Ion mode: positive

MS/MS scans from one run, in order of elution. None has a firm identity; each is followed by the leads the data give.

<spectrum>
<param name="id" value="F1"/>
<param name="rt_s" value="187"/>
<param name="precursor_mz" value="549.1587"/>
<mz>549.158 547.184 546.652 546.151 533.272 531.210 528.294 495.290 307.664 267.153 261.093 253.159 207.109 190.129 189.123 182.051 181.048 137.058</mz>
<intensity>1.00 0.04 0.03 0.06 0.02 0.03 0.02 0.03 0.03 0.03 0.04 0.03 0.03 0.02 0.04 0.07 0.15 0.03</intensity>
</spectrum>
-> The ion is C24H30NaO13+. This ion alone may not settle the call.

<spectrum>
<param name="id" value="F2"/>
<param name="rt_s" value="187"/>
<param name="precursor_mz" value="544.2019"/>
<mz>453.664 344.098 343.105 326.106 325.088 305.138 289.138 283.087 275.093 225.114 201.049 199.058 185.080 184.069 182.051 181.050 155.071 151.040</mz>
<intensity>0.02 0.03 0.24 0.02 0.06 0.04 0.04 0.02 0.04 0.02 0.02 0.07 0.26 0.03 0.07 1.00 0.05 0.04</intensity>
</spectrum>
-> Tentatively COc1cc(C(=O)OCC2OC(Oc3cc(OC)c(OC)c(OC)c3)C(O)C(O)C2O)cc(OC)c1O or a related isomer (C24H30O13, [M+NH4]+). Likely class: Tannins. Confidence 0.52.
Annotated peaks: 155.071: C8H11O3+ | 181.050: C9H9O4+ | 185.080: C9H13O4+ | 305.138: C17H21O5+
Candidates for C24H30O13 [M+NH4]+, with the chance of each: COc1cc(C(=O)OCC2OC(Oc3cc(OC)c(OC)c(OC)c3)C(O)C(O)C2O)cc(OC)c1O 38% | not listed 62%

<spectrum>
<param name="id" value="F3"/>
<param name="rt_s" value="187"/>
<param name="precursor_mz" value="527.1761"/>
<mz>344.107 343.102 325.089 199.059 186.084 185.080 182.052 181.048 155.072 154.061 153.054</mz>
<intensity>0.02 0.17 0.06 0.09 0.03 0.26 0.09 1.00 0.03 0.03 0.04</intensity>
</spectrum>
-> Tentatively COc1cc(C(=O)OCC2OC(Oc3cc(OC)c(OC)c(OC)c3)C(O)C(O)C2O)cc(OC)c1O or a related isomer (C24H30O13, [M+H]+). Likely class: Tannins. Confidence 0.53.
Annotated peaks: 153.054: C8H9O3+ | 181.048: C9H9O4+ | 185.080: C9H13O4+ | 199.059: C9H11O5+ | 343.102: C15H19O9+ loss of C9H12O4
Candidates for C24H30O13 [M+H]+, with the chance of each: COc1cc(C(=O)OCC2OC(Oc3cc(OC)c(OC)c(OC)c3)C(O)C(O)C2O)cc(OC)c1O 12% | COc1cc(OC)c(OC2OC(COC(=O)c3cc(OC)c(O)c(OC)c3)C(O)C(O)C2O)c(OC)c1 (in silico) 4% | not listed 84%

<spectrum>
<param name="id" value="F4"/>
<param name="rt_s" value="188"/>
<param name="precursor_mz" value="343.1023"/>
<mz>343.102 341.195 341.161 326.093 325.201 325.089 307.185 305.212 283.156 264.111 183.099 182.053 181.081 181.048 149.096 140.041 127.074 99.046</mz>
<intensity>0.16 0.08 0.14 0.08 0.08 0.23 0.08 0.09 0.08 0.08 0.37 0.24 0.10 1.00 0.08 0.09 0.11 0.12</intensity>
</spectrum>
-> Best ion formula, uncertain: C15H19O9+.

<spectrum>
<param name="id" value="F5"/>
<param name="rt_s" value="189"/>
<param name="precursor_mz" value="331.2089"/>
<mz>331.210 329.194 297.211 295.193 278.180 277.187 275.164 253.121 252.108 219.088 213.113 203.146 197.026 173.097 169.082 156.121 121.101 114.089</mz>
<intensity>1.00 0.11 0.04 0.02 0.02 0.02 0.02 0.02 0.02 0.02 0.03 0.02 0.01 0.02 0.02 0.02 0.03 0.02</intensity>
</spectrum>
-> Best ion formula, uncertain: C15H32NaO6+.

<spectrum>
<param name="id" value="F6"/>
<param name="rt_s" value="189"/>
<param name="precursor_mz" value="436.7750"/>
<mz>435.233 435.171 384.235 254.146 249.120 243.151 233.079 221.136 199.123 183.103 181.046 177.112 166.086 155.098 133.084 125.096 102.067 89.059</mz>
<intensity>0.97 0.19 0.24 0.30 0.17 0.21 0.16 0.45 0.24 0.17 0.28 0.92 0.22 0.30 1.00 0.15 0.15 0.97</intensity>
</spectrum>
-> By mass alone: 166.086 C9H12NO2+, 125.096 C8H13O+, 89.059 C4H9O2+. Possible markers: 89.059 (polyethylene glycol unit).

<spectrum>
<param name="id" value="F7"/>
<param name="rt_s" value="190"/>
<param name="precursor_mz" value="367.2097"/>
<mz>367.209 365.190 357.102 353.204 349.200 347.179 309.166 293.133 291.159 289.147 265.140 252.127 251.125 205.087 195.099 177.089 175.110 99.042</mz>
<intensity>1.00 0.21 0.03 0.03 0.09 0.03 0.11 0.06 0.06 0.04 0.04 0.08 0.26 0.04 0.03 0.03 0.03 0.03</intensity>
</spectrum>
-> The ion is C18H32NaO6+. This scan alone may not settle the call.

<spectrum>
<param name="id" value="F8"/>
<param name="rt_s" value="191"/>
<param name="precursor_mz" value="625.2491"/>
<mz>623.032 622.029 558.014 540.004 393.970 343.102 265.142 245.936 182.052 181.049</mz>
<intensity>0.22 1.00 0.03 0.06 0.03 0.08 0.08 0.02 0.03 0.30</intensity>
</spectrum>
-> Best ion formula, uncertain: C30H41O14+. Much of the strong signal is not assigned to this ion.

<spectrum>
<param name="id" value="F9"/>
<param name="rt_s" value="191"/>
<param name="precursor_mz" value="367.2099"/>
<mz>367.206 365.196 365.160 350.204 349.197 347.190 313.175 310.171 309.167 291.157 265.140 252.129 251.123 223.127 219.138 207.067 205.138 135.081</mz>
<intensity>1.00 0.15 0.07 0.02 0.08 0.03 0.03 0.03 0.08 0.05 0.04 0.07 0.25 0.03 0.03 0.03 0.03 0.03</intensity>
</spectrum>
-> The ion is C18H32NaO6+. This scan alone may not settle the call.

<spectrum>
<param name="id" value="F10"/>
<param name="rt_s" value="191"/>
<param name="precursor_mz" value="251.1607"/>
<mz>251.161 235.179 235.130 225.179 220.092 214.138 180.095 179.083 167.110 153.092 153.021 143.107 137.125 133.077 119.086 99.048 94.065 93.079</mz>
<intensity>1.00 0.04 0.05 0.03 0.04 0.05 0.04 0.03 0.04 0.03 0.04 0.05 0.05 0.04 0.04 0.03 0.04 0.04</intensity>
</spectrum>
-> Best ion formula, uncertain: C13H24NaO3+. This scan alone may not settle the call.

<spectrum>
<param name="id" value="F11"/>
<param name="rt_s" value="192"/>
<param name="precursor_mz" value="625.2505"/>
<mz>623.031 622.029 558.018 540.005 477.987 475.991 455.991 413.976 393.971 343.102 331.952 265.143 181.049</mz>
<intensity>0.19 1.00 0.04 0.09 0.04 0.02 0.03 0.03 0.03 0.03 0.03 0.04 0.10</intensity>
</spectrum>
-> Best ion formula, uncertain: C30H41O14+. Much of the strong signal is not assigned to this ion.

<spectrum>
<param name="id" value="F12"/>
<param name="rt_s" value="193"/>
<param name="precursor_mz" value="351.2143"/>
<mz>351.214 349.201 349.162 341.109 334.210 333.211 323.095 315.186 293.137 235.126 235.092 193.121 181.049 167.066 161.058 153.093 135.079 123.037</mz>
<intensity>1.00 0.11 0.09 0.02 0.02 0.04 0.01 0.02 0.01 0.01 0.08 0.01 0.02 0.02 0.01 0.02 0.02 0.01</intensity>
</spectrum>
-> Best ion formula, uncertain: C18H32NaO5+. This spectrum alone may not be enough to confirm it.

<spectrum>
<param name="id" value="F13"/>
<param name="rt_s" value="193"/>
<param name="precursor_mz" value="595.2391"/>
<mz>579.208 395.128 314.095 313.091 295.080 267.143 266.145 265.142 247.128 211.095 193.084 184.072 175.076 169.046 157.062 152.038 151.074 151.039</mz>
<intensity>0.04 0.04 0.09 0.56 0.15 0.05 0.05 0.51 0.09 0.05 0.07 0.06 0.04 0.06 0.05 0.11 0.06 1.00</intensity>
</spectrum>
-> Ion C29H39O13+, likely [M+H]+ of C29H38O13; structure open. Confidence 0.84.
Annotated peaks: 151.039: C8H7O3+ | 151.074: C9H11O2+ | 175.076: C11H11O2+ | 211.095: C11H15O4+ | 265.142: C15H21O4+ | 267.143: C11H23O7+ | 295.080: C14H15O7+ | 313.091: C14H17O8+ | 579.208: C28H35O13+ loss of CH4
Candidates for C29H38O13 [M+H]+, with the chance of each: COc1cc(C(=O)OCC2OC(OC3CC4(C)COC(C)(C3)C4(O)C=CC(C)=CC(=O)O)C(O)C(O)C2O)ccc1O 32% | not listed 68%

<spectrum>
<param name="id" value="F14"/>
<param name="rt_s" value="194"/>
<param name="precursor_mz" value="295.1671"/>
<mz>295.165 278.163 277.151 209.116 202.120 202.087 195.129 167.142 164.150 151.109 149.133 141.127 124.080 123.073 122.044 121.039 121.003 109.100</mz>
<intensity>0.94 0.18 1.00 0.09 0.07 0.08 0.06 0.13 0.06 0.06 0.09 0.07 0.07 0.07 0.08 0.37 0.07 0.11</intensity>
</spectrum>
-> By mass alone: 167.142 C11H19O+, 149.133 C11H17+, 109.100 C8H13+.

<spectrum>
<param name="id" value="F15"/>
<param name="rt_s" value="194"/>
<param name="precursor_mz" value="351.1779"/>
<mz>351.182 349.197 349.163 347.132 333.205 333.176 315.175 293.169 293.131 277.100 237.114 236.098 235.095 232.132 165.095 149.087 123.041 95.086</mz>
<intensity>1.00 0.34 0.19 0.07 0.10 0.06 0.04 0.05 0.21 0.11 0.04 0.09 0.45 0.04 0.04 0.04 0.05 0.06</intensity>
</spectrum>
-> Best ion formula, uncertain: C17H28NaO6+. This scan alone may not settle the call.

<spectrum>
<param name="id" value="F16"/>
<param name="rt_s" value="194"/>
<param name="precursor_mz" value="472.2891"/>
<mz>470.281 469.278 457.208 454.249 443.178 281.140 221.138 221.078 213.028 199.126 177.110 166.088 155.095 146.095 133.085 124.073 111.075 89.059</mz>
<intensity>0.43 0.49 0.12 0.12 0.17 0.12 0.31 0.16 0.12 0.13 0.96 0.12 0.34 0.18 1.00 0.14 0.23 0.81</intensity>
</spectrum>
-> Best ion formula, uncertain: C24H42NO8+. This scan alone may not settle the call.

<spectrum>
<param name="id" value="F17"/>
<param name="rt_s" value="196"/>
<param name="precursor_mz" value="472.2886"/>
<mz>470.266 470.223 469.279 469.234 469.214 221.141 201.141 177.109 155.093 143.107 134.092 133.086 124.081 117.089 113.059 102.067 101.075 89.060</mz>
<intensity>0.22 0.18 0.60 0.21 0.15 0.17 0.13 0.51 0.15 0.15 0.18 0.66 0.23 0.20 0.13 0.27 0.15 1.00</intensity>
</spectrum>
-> Best ion formula, uncertain: C24H42NO8+. This scan alone may not settle the call.

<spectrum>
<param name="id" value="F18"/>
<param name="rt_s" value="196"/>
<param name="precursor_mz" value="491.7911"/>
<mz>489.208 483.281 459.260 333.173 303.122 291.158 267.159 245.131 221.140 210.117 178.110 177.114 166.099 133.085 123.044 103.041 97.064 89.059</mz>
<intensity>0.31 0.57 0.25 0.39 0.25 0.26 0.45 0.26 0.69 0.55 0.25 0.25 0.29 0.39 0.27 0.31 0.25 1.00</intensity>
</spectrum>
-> By mass alone: 123.044 C7H7O2+, 89.059 C4H9O2+. Possible markers: 89.059 (polyethylene glycol unit).

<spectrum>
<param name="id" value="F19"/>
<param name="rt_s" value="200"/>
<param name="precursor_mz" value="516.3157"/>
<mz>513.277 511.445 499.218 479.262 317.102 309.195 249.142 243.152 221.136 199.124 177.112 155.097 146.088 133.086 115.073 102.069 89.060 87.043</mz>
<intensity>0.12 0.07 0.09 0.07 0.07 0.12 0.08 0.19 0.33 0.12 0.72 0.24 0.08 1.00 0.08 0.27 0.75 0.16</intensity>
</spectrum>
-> Best ion formula, uncertain: C26H46NO9+. This scan alone may not settle the call. Confidence 0.78.
Annotated peaks: 89.060: C4H9O2+ | 133.086: C6H13O3+ | 177.112: C8H17O4+

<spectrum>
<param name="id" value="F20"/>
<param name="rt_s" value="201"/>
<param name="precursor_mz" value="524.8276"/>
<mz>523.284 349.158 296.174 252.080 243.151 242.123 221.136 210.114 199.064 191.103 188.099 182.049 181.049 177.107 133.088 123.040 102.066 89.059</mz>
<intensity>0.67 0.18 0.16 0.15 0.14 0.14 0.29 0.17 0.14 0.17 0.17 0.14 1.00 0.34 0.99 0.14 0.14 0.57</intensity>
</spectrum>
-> By mass alone: 102.066 C3H8N3O+, 89.059 C4H9O2+. Possible markers: 89.059 (polyethylene glycol unit).

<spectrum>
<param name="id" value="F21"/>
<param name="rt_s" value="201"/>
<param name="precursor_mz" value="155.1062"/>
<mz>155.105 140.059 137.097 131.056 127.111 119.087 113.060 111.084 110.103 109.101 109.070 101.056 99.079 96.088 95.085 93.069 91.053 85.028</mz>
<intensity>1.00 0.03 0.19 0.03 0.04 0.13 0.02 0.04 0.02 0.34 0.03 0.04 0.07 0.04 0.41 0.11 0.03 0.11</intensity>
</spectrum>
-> Ion C9H15O2+, likely [M+H]+ of C9H14O2; structure open. This scan alone may not settle the call. Confidence 0.86.
Annotated peaks: 85.028: C4H5O2+ loss of C5H10 | 91.053: C7H7+ loss of C2H8O2 | 93.069: C7H9+ loss of C2H6O2 | 95.085: C7H11+ loss of C2H4O2 | 109.101: C8H13+ loss of CH2O2 | 113.060: C6H9O2+ loss of C3H6 | 127.111: C8H15O+ loss of CO | 155.105: precursor
Candidates for C9H14O2 [M+H]+, with the chance of each: 5-pent-1-enyloxolan-2-one, CCCC=CC1CCC(=O)O1 13% | 5-(3-methylbut-1-enyl)oxolan-2-one, CC(C)C=CC1CCC(=O)O1 4% | not listed 83%

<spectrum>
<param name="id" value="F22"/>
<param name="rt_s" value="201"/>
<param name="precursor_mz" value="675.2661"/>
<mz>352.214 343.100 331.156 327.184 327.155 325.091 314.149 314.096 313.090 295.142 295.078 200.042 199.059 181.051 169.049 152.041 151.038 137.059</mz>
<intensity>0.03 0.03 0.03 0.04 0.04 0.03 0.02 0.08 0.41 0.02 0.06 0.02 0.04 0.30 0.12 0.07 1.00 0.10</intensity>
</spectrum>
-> Tentatively COc1cc(CC(CO)C(CO)Cc2ccc(OC3OC(COC(=O)c4ccc(O)c(OC)c4)C(O)C(O)C3O)c(OC)c2)ccc1O or a related isomer (C34H42O14, [M+H]+). Likely class: Lignan glycosides. Confidence 0.57.
Annotated peaks: 137.059: C8H9O2+ | 151.038: C8H7O3+ | 169.049: C8H9O4+ | 199.059: C9H11O5+ | 313.090: C14H17O8+
Candidates for C34H42O14 [M+H]+, with the chance of each: COc1cc(CC(CO)C(CO)Cc2ccc(OC3OC(COC(=O)c4ccc(O)c(OC)c4)C(O)C(O)C3O)c(OC)c2)ccc1O 57% | not listed 43%

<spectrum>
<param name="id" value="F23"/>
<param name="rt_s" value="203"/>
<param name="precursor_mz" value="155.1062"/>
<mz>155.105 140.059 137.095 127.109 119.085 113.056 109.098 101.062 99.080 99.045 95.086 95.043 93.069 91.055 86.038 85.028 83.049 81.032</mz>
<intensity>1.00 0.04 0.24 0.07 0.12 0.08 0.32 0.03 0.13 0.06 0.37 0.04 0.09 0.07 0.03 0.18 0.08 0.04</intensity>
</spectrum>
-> Ion C9H15O2+, likely [M+H]+ of C9H14O2; structure open. Confidence 0.89.
Annotated peaks: 83.049: C5H7O+ loss of C4H8O | 85.028: C4H5O2+ loss of C5H10 | 93.069: C7H9+ loss of C2H6O2 | 95.086: C7H11+ loss of C2H4O2 | 99.080: C6H11O+ loss of C3H4O | 119.085: C9H11+ loss of 2 H2O | 137.095: C9H13O+ loss of H2O | 155.105: precursor
Candidates for C9H14O2 [M+H]+, with the chance of each: 5-pent-1-enyloxolan-2-one, CCCC=CC1CCC(=O)O1 14% | 5-(3-methylbut-1-enyl)oxolan-2-one, CC(C)C=CC1CCC(=O)O1 4% | not listed 82%

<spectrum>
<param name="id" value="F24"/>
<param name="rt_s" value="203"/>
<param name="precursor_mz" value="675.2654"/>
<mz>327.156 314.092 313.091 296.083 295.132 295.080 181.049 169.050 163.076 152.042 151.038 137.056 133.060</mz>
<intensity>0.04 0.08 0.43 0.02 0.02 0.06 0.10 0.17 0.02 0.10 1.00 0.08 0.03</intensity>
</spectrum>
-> Tentatively COc1cc(CC(CO)C(CO)Cc2ccc(OC3OC(COC(=O)c4ccc(O)c(OC)c4)C(O)C(O)C3O)c(OC)c2)ccc1O or a related isomer (C34H42O14, [M+H]+). Confidence 0.52.
Annotated peaks: 151.038: C8H7O3+ | 169.050: C8H9O4+ | 181.049: C9H9O4+ | 295.080: C14H15O7+ | 313.091: C14H17O8+
Candidates for C34H42O14 [M+H]+, with the chance of each: COc1cc(CC(CO)C(CO)Cc2ccc(OC3OC(COC(=O)c4ccc(O)c(OC)c4)C(O)C(O)C3O)c(OC)c2)ccc1O 41% | not listed 59%

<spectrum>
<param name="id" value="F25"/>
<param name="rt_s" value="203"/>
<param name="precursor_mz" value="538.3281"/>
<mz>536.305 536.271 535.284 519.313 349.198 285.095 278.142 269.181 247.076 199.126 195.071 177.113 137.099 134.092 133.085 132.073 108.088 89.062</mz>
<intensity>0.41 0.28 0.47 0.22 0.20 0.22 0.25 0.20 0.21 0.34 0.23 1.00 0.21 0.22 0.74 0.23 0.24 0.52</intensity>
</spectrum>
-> Not annotated.
